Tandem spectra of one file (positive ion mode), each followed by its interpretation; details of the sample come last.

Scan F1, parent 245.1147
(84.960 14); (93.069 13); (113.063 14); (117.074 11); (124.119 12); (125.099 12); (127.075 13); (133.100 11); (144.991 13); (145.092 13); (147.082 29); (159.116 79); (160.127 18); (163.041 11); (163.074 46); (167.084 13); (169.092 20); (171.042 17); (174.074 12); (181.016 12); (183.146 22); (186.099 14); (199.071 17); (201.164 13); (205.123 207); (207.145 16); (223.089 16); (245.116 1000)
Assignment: Ion formula probably C13H18NaO3+. Retention 4.2 min.
Chance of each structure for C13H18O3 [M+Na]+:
- 2-Hydroxyibuprofen, CC(C(=O)O)c1ccc(CC(C)(C)O)cc1 (0.07)
- CC1=CC(=O)C2(C)CCC3(C)COC2(C1)O3 (0.05)
- 6-(4-hydroxybut-2-en-2-yl)-3-(2-methylpropyl)pyran-2-one, CC(=CCO)c1ccc(CC(C)C)c(=O)o1 (0.04)
- none of these (0.84)
Peaks:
- m/z 245.116 C13H18NaO3+ (precursor)
- m/z 205.123 C13H17O2+ (HNaO lost)
- m/z 171.042 C9H8NaO2+ (C4H10O lost)
- m/z 163.074 C10H11O2+ (C3H7NaO lost)
- m/z 159.116 C12H15+ (CH3NaO3 lost)
- m/z 133.100 C10H13+
- m/z 127.075 C7H11O2+
- m/z 93.069 C7H9+

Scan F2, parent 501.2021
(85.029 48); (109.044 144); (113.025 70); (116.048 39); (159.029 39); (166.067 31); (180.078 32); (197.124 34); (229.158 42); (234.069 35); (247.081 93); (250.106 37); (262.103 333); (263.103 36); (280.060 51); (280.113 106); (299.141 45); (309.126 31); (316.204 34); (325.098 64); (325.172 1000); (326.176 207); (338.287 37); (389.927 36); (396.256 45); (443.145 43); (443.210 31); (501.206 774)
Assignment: Likely formula C26H29FN2O7 ([M+H]+, ion C26H30FN2O7+). Retention 4.1 min.

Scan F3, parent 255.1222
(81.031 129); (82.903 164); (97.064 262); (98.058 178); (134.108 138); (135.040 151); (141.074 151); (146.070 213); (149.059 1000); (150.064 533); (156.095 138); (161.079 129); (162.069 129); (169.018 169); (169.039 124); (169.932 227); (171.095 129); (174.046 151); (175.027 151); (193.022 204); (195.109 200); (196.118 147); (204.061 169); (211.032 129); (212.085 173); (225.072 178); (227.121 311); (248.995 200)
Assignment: Ion formula probably C13H19O5+. A better scan would help confirm this. Much of the strong signal is not assigned to this ion. Retention 4.1 min.

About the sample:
Organism: Homo sapiens
Instrument: maXis 4G
Preparation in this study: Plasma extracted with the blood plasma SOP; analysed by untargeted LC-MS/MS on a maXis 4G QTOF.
Material: blood plasma
Clinical group: healthy
Title: Nobel twin study blood plasma
Accession: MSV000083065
